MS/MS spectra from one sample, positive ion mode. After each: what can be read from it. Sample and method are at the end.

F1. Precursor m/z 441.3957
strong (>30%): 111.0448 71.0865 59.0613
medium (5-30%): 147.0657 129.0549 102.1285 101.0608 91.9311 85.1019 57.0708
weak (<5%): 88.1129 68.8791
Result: C27H53O4+; most likely C27H52O4 as [M+H]+. No structure assigned. Class: Fatty Acyls. Confidence 0.90. RT = 6.6 min.
Ranked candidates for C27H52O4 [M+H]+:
  CCCCCCCCCCCCCOC(=O)CCCCC(=O)OCCCCCCCC (in silico) (0.14)
  other (0.86)

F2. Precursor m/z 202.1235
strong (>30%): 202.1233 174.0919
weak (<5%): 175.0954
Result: Losses from the precursor: C2H4 to 174.0919. [M+H]+ of C13H15NO; best candidate, uncertain: 6-ethoxy-2,4-dimethylquinoline, CCOc1ccc2nc(C)cc(C)c2c1. Class: Quinolines and derivatives. Confidence 0.67. RT = 6.7 min.
Ranked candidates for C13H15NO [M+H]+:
  6-ethoxy-2,4-dimethylquinoline, CCOc1ccc2nc(C)cc(C)c2c1 (0.67)
  other (0.33)

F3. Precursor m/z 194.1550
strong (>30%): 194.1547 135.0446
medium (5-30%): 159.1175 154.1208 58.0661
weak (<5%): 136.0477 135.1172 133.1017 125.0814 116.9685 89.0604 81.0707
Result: Losses from the precursor: H2O + NH3 to 159.1175. Ion formula probably C12H20NO+. This spectrum alone may not be enough to confirm it. RT = 6.7 min

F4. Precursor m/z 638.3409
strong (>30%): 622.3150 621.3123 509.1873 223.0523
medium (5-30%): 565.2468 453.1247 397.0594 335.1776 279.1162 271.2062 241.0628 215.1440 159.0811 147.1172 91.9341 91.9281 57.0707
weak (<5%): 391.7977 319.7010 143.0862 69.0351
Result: Main product ions: 621.3123 C33H51O7P2+, 223.0523 C11H12O3P+. Ion formula probably C33H54NO7P2+. Confidence 0.67. RT = 6.7 min.
Ranked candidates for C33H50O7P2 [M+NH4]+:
  CC(C)(C)c1ccc(OP2OCC3(CO2)COP(=O)(Oc2ccc(C(C)(C)C)cc2C(C)(C)C)OC3)c(C(C)(C)C)c1 (0.45)
  other (0.55)

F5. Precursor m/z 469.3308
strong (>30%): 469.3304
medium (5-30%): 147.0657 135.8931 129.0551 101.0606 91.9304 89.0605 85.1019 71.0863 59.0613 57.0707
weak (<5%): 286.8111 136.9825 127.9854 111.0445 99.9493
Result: Ion formula probably C28H46NaO4+. Another ion of the same compound would help confirm this. Confidence 0.80. RT = 6.8 min

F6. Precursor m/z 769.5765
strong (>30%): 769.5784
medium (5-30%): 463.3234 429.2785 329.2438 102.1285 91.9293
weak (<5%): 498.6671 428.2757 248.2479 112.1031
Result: Ion formula probably C42H83NaO8P+. Another ion of the same compound would help confirm this. RT = 6.8 min

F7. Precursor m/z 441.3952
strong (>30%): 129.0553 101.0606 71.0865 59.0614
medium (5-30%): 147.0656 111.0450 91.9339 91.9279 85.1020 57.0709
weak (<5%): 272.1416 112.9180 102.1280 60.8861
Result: C27H53O4+; most likely C27H52O4 as [M+H]+. No structure assigned. Class: Fatty Acyls. Confidence 0.89. RT = 6.8 min.
Ranked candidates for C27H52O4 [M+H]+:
  CCCCCCCCCCCCCOC(=O)CCCCC(=O)OCCCCCCCC (in silico) (0.14)
  other (0.86)

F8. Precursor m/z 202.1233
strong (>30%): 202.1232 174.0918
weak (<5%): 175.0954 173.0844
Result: Losses from the precursor: C2H4 to 174.0918. [M+H]+ of C13H15NO; best candidate, uncertain: 6-ethoxy-2,4-dimethylquinoline, CCOc1ccc2nc(C)cc(C)c2c1. Class: Quinolines and derivatives. Confidence 0.67. RT = 6.8 min.
Ranked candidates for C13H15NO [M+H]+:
  6-ethoxy-2,4-dimethylquinoline, CCOc1ccc2nc(C)cc(C)c2c1 (0.67)
  other (0.33)

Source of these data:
Organism: Homo sapiens
MS platform: Q-Exactive
Study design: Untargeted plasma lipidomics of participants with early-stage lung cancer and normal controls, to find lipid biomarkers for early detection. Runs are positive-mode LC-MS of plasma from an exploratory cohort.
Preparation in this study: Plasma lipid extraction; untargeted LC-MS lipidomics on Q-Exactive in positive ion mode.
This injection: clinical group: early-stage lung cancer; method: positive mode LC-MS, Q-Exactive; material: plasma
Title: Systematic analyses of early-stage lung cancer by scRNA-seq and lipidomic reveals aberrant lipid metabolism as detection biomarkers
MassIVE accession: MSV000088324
